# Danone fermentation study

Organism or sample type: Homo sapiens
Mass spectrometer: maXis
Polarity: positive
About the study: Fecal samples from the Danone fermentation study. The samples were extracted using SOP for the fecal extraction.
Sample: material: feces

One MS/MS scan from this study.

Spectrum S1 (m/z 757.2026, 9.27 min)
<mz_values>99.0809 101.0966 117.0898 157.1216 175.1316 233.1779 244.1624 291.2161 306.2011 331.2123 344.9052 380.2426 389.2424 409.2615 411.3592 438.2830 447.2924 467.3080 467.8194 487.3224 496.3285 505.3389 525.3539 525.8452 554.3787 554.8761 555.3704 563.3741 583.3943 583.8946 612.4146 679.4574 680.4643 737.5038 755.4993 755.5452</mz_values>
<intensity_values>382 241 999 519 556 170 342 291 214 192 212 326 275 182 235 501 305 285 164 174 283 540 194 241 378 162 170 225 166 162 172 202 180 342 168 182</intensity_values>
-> Fragments with one fitting formula: 101.0966 C6H13O+, 99.0809 C6H11O+.
